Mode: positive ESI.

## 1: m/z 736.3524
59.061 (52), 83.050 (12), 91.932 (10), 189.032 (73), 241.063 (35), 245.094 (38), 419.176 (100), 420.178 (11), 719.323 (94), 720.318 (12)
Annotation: Fragments with one fitting formula: 59.061 C2H7N2+. Candidate ion formulas, none certain: C32H54N3O16+, score 0.18. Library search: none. Retention time: 329 s.

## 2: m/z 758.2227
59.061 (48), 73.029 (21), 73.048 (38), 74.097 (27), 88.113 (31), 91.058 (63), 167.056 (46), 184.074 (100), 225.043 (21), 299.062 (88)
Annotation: Reads as siloxane background ion. Retention time: 327 s.

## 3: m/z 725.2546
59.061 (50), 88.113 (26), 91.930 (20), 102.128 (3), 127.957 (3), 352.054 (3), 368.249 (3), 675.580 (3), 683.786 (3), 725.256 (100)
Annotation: Fragments with one fitting formula: 102.128 C6H16N+, 88.113 C5H14N+, 59.061 C2H7N2+. No formula scored well. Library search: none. Retention time: 330 s.

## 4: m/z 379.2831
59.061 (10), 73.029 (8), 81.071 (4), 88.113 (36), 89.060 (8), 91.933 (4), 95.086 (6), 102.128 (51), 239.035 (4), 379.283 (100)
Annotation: Fragments with one fitting formula: 102.128 C6H16N+, 95.086 C7H11+, 89.060 C4H9O2+, 88.113 C5H14N+, 81.071 C6H9+, 73.029 C3H5O2+, 59.061 C2H7N2+. Often a marker: 89.060 (polyethylene glycol unit); isomers are possible. No formula scored well. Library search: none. Retention time: 337 s.

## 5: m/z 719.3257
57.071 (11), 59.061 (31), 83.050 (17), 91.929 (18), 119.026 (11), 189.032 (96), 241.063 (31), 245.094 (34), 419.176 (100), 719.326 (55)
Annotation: Fragments with one fitting formula: 59.061 C2H7N2+, 57.071 C4H9+. No formula scored well. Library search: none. Retention time: 325 s.

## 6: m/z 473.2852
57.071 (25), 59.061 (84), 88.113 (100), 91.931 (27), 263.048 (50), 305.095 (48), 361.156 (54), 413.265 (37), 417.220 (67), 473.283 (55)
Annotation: Losses from the precursor: C2H4O2 to 413.265. Fragments with one fitting formula: 88.113 C5H14N+, 59.061 C2H7N2+, 57.071 C4H9+. No formula scored well. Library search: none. Retention time: 340 s.

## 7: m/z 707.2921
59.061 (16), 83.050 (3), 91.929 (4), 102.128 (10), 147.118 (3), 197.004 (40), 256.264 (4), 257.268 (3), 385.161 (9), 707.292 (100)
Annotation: Fragments with one fitting formula: 147.118 C11H15+, 102.128 C6H16N+, 59.061 C2H7N2+. No formula scored well. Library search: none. Retention time: 325 s.

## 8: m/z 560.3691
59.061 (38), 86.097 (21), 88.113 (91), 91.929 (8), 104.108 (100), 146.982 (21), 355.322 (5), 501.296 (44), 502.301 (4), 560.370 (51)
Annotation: Tentatively the lipid LPC 19:0 (C27H56NO7P, [M+Na]+). Retention time: 336 s.
Assigned peaks: 86.097 C5H12N+; 88.113 C5H14N+; 104.108 C5H14NO+; 146.982 C2H5NaO4P+; 355.322 C22H43O3+; 501.296 C24H47NaO7P+; 560.370 C27H56NNaO7P+ precursor

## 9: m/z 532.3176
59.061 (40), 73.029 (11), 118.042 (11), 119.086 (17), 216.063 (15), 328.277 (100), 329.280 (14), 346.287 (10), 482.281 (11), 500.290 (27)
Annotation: Fragments with one fitting formula: 119.086 C9H11+, 73.029 C3H5O2+, 59.061 C2H7N2+. Candidate ion formulas, none certain: C32H42N3O4+, score 0.12. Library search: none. Retention time: 328 s.

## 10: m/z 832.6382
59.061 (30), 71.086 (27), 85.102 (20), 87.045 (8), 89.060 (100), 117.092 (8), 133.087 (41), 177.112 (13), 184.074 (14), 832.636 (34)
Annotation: Likely CCCCCCCCCCCCCCCCOCCOCCOCCOCCOCCOCCOCCOCCOCCOCCOCCOCCOCCO or a close isomer (C42H86O14, [M+NH4]+). Retention time: 334 s.
Ranked candidates for C42H86O14 [M+NH4]+: CCCCCCCCCCCCCCCCOCCOCCOCCOCCOCCOCCOCCOCCOCCOCCOCCOCCOCCO (74%); something else (26%)
Assigned peaks: 71.086 C5H11+; 85.102 C6H13+; 87.045 C4H7O2+; 89.060 C4H9O2+; 117.092 C6H13O2+; 133.087 C6H13O3+; 177.112 C8H17O4+; 832.636 C42H90NO14+ precursor

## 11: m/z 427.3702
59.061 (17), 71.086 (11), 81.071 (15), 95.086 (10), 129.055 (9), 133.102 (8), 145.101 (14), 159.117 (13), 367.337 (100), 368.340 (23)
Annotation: Fragments with one fitting formula: 133.102 C10H13+, 95.086 C7H11+, 81.071 C6H9+, 71.086 C5H11+, 59.061 C2H7N2+. Candidate ion formulas, none certain: C28H47N2O+, score 0.11. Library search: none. Retention time: 337 s.

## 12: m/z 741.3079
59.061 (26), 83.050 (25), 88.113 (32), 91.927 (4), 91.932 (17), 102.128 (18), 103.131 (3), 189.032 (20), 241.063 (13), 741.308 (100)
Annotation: Fragments with one fitting formula: 102.128 C6H16N+, 88.113 C5H14N+, 59.061 C2H7N2+. No formula scored well. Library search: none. Retention time: 324 s.

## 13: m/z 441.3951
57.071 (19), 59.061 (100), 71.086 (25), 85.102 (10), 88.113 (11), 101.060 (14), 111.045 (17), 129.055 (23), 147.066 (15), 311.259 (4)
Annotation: Ion C27H53O4+, likely [M+H]+ of C27H52O4; structure open. Class: Fatty Acyls. Retention time: 324 s.
Ranked candidates for C27H52O4 [M+H]+: CCCCCCCCCCCCCOC(=O)CCCCC(=O)OCCCCCCCC (in silico) (14%); something else (86%)
Assigned peaks: 57.071 C4H9+; 71.086 C5H11+; 85.102 C6H13+; 101.060 C5H9O2+; 111.045 C6H7O2+; 129.055 C6H9O3+; 147.066 C6H11O4+

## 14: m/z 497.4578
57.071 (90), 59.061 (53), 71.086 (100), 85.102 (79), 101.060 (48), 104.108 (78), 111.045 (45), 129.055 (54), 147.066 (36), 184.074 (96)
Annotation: Fragments with one fitting formula: 104.108 C5H14NO+, 85.102 C6H13+, 71.086 C5H11+, 59.061 C2H7N2+, 57.071 C4H9+. Often a marker: 104.108 (choline); isomers are possible. No formula scored well. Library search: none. Retention time: 334 s.

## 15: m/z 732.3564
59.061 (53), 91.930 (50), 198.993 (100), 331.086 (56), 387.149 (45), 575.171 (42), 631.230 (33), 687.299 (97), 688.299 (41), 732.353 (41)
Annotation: Losses from the precursor: C2H7N to 687.299. Fragments with one fitting formula: 59.061 C2H7N2+. No formula scored well. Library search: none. Retention time: 330 s.

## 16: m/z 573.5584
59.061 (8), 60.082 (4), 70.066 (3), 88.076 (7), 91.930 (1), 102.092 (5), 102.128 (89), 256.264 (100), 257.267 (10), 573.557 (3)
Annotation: Fragments with one fitting formula: 102.128 C6H16N+, 88.076 C4H10NO+, 59.061 C2H7N2+. Candidate ion formulas, none certain: C34H73N2O4+, score 0.15. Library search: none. Retention time: 340 s.

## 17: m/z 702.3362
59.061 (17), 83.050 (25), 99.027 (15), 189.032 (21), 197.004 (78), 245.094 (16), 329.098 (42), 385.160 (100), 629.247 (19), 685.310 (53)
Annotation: Losses from the precursor: NH3 to 685.310. Fragments with one fitting formula: 59.061 C2H7N2+. No formula scored well. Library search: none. Retention time: 326 s.

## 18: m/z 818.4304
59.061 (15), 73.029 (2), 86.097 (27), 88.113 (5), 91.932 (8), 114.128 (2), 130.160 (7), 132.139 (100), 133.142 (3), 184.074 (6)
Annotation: Fragments with one fitting formula: 132.139 C7H18NO+, 130.160 C8H20N+, 86.097 C5H12N+, 59.061 C2H7N2+. No formula scored well. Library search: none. Retention time: 333 s.

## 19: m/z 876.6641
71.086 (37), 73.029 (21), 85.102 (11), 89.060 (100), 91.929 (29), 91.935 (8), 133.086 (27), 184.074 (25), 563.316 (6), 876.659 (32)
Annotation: Likely CCCCCCCCCCCCCCCCOCCOCCOCCOCCOCCOCCOCCOCCOCCOCCOCCOCCOCCOCCO or a close isomer (C44H90O15, [M+NH4]+). Retention time: 329 s.
Ranked candidates for C44H90O15 [M+NH4]+: CCCCCCCCCCCCCCCCOCCOCCOCCOCCOCCOCCOCCOCCOCCOCCOCCOCCOCCOCCO (71%); something else (29%)
Assigned peaks: 71.086 C5H11+; 73.029 C3H5O2+; 85.102 C6H13+; 89.060 C4H9O2+; 133.086 C6H13O3+; 876.659 C44H94NO15+ precursor

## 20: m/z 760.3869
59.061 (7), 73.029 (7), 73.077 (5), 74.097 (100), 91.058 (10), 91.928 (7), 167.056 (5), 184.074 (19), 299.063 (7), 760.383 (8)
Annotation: Fragments with one fitting formula: 74.097 C4H12N+, 73.077 C3H9N2+, 73.029 C3H5O2+, 59.061 C2H7N2+. No formula scored well. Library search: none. Retention time: 330 s.

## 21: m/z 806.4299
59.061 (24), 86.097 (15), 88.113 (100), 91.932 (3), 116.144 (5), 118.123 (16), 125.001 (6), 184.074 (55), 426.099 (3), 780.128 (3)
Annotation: Fragments with one fitting formula: 118.123 C6H16NO+, 88.113 C5H14N+, 86.097 C5H12N+, 59.061 C2H7N2+. No formula scored well. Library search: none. Retention time: 334 s.

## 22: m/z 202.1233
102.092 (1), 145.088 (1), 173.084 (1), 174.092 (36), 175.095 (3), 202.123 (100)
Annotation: [M+H]+ of C13H15NO; best candidate, uncertain: 6-ethoxy-2,4-dimethylquinoline, CCOc1ccc2nc(C)cc(C)c2c1. Class: Quinolines and derivatives. Retention time: 339 s.
Ranked candidates for C13H15NO [M+H]+: 6-ethoxy-2,4-dimethylquinoline, CCOc1ccc2nc(C)cc(C)c2c1 (67%); something else (33%)
Assigned peaks: 174.092 C11H12NO+; 202.123 C13H16NO+ precursor

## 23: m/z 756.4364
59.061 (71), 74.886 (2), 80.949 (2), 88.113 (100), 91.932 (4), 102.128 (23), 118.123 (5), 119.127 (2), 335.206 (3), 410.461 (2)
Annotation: Fragments with one fitting formula: 118.123 C6H16NO+, 102.128 C6H16N+, 88.113 C5H14N+, 59.061 C2H7N2+. No formula scored well. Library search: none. Retention time: 323 s.

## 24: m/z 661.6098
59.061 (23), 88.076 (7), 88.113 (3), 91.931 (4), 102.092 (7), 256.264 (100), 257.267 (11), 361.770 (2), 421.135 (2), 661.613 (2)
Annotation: Fragments with one fitting formula: 88.076 C4H10NO+, 59.061 C2H7N2+. Candidate ion formulas, none certain: C38H81N2O6+, score 0.11. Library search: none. Retention time: 327 s.

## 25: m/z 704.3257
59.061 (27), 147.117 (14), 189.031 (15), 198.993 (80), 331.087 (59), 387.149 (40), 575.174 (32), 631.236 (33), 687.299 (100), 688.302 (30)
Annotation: Fragments with one fitting formula: 59.061 C2H7N2+. No formula scored well. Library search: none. Retention time: 335 s.

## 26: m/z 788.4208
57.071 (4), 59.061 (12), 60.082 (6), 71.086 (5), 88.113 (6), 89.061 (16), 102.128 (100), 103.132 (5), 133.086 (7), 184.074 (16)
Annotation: Fragments with one fitting formula: 102.128 C6H16N+, 89.061 C4H9O2+, 88.113 C5H14N+, 60.082 C3H10N+, 59.061 C2H7N2+. Often a marker: 89.061 (polyethylene glycol unit); isomers are possible. No formula scored well. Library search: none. Retention time: 337 s.

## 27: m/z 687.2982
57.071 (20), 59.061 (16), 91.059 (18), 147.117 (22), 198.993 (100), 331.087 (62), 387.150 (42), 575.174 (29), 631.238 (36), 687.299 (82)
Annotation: Losses from the precursor: C4H8 to 631.238. Fragments with one fitting formula: 59.061 C2H7N2+, 57.071 C4H9+. No formula scored well. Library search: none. Retention time: 328 s.

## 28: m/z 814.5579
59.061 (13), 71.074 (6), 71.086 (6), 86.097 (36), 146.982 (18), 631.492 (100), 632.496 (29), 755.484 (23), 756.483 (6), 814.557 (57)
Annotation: Likely the lipid PC 34:1;O2 (C42H82NO10P, [M+Na]+). Retention time: 334 s.
Assigned peaks: 71.086 C5H11+; 86.097 C5H12N+; 146.982 C2H5NaO4P+; 755.484 C39H73NaO10P+; 756.483 C38H72NNaO10P+; 814.557 C42H82NNaO10P+ precursor

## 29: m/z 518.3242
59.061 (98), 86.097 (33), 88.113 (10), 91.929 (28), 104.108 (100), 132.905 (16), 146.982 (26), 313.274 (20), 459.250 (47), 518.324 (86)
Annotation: Tentatively the lipid LPC 16:0 (C24H50NO7P, [M+Na]+). Retention time: 337 s.
Assigned peaks: 86.097 C5H12N+; 88.113 C5H14N+; 104.108 C5H14NO+; 146.982 C2H5NaO4P+; 313.274 C19H37O3+; 459.250 C21H41NaO7P+; 518.324 C24H50NNaO7P+ precursor

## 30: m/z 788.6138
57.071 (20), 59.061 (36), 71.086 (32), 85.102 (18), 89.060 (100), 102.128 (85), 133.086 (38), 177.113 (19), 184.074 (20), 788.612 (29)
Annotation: Tentative composition C40H86NO13+. Retention time: 339 s.
Assigned peaks: 57.071 C4H9+; 71.086 C5H11+; 85.102 C6H13+; 89.060 C4H9O2+; 133.086 C6H13O3+; 177.113 C8H17O4+; 788.612 C40H86NO13+ precursor

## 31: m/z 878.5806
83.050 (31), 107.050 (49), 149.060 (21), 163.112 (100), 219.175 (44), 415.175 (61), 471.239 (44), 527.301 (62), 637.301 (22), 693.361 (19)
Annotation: Ion C52H80NO10+, likely [M+NH4]+ of C52H76O10; structure open. Class: Benzene and substituted derivatives. Retention time: 340 s.
Assigned peaks: 83.050 C5H7O+; 107.050 C7H7O+; 149.060 C9H9O2+; 163.112 C11H15O+; 219.175 C15H23O+; 415.175 C23H27O7+; 471.239 C27H35O7+; 527.301 C31H43O7+; 637.301 C36H45O10+

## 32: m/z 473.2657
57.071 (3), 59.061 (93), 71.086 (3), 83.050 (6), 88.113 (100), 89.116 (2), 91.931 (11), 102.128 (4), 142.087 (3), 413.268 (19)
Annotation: Fragments with one fitting formula: 88.113 C5H14N+, 59.061 C2H7N2+. Candidate ion formulas, none certain: C26H37N2O6+, score 0.17. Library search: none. Retention time: 322 s.

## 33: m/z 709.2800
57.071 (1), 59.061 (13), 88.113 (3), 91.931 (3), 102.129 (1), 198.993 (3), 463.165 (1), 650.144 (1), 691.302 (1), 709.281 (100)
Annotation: Fragments with one fitting formula: 102.129 C6H16N+, 88.113 C5H14N+, 59.061 C2H7N2+, 57.071 C4H9+. No formula scored well. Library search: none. Retention time: 333 s.

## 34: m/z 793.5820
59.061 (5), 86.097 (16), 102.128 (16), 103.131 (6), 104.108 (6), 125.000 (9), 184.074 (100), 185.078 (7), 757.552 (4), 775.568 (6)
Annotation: Tentatively the lipid PC 34:1;O2 (C42H82NO10P, [M+H]+). The selected precursor is its M+1 isotope peak. Retention time: 331 s.

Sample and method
Species: Homo sapiens
MS platform: Q-Exactive
Preparation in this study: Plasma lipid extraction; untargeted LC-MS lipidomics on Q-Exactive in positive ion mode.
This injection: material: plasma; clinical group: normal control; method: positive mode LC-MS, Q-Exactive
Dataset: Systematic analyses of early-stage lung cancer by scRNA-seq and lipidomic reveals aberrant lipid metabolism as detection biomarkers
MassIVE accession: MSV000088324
